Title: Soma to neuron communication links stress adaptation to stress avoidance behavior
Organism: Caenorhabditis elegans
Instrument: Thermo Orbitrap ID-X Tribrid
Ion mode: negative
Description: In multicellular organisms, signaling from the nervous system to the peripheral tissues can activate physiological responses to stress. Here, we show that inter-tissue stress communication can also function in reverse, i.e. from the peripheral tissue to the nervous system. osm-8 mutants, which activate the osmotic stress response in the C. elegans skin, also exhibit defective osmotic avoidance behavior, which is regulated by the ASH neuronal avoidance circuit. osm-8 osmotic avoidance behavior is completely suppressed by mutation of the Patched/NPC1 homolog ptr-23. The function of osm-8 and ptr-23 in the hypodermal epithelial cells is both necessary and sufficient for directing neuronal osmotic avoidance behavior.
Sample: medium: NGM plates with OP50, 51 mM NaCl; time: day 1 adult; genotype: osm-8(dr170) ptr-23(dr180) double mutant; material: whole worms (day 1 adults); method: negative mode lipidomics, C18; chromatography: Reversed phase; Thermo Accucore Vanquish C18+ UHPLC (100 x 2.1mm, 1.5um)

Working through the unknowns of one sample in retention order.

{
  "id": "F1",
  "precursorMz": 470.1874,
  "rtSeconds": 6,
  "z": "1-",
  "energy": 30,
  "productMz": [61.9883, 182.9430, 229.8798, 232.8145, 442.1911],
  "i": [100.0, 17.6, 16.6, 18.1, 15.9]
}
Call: Ranked ion formulas (unconfirmed): C19H36NO8S2- (score 0.08, explains 54%).

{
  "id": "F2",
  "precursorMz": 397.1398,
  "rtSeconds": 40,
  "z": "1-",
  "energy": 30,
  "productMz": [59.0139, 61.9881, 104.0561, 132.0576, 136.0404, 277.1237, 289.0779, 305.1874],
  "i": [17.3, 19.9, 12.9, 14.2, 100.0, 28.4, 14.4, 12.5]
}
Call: Ranked ion formulas (unconfirmed): C21H21N2O6- (score 0.91, explains 72%). If C21H21N2O6-: assigned ions: 277.1237 C19H17O2-, 136.0404 C7H6NO2-, 59.0139 C2H3O2-. The spectrum may be mixed.

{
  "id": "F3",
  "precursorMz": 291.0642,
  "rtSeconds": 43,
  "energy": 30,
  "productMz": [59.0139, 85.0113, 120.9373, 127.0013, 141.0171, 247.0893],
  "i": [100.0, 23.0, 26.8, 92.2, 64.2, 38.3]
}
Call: Best ion formula, uncertain: C12H16ClO6-. This ion alone may not settle the call. Much of the strong signal is not assigned to this ion. The spectrum may be mixed.

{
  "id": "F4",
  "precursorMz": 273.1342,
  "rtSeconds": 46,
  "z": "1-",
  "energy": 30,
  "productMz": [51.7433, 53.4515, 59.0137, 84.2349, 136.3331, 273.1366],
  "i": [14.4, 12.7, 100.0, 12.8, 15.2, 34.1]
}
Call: The ion is C13H21O6-. A better scan would help confirm this. The spectrum may be mixed.
Assigned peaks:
- 59.0137: C2H3O2-
- 273.1366: C13H21O6- (precursor)

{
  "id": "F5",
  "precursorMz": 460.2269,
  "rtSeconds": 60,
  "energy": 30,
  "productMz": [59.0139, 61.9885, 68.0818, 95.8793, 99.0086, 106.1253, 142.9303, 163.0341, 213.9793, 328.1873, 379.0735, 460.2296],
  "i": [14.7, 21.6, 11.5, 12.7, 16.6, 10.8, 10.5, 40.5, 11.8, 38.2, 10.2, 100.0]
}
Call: Best ion formula, uncertain: C22H35O10-. What was isolated is the M+1 isotope of that ion.

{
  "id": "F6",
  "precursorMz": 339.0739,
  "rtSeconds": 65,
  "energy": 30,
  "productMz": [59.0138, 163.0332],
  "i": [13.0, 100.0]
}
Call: Best ion formula, uncertain: C17H15N4S2-. The spectrum may be mixed.
Assigned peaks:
- 163.0332: C8H7N2S-

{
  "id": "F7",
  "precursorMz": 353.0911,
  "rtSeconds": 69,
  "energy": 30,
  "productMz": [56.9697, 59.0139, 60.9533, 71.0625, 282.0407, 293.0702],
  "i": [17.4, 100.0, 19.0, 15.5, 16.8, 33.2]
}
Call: Losses from the precursor: C2H4O2 to 293.0702. Ranked ion formulas (unconfirmed): C13H21O9S- (score 0.39, explains 61%). The spectrum may be mixed.

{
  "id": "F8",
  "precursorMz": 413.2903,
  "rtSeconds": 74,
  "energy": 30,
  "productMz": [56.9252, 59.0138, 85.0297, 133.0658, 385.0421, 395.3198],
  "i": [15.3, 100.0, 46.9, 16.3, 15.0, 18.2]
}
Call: Best ion formula, uncertain: C23H41O6-. The spectrum may be mixed.
Assigned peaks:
- 59.0138: C2H3O2-
- 85.0297: C4H5O2-
- 133.0658: C9H9O-

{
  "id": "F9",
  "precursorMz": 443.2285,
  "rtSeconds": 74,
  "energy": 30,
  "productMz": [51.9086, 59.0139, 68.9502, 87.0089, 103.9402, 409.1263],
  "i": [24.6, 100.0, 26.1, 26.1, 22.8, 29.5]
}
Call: Ranked ion formulas (unconfirmed): C22H35O9- (score 0.20, explains 43%). The spectrum may be mixed.

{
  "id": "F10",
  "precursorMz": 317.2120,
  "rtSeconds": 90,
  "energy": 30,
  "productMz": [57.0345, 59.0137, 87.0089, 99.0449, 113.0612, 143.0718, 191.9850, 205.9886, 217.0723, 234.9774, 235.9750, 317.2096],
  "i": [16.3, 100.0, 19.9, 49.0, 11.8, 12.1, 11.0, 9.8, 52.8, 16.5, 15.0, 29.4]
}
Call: Best ion formula, uncertain: C20H29O3-. The spectrum may be mixed.
Assigned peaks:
- 57.0345: C3H5O-
- 59.0137: C2H3O2-
- 87.0089: C3H3O3-
- 99.0449: C5H7O2-
- 113.0612: C6H9O2-
- 143.0718: C7H11O3-
- 317.2096: C20H29O3- (precursor)

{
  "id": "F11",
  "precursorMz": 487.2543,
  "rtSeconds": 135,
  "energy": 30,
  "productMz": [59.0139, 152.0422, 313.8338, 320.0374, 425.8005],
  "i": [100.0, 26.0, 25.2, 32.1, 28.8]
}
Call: Best ion formula, uncertain: C24H39O10-. Much of the strong signal is not assigned to this ion. The spectrum may be mixed.

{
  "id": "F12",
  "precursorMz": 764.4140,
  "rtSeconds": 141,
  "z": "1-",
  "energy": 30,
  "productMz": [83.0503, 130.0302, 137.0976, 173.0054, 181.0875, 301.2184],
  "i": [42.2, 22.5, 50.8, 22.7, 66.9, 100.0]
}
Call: Not annotated.

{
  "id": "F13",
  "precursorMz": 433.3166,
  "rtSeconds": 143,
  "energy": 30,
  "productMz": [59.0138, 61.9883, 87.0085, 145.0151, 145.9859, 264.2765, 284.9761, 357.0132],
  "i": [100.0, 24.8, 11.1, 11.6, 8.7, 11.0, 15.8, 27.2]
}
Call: Ranked ion formulas (unconfirmed): C23H45O7- (score 0.83, explains 44%). If C23H45O7-: assigned ions: 145.0151 C5H5O5-, 87.0085 C3H3O3-, 59.0138 C2H3O2-. The spectrum may be mixed.

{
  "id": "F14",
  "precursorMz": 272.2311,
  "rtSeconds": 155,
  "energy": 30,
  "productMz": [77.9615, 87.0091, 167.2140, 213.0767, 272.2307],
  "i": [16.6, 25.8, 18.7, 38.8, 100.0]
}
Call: Best ion formula, uncertain: C16H31O3-. What was isolated is the M+1 isotope of that ion.

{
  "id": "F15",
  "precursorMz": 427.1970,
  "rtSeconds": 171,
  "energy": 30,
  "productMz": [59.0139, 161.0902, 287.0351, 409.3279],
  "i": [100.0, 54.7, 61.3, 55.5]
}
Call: Best ion formula, uncertain: C21H31O9-. This ion alone may not settle the call. The spectrum may be mixed.
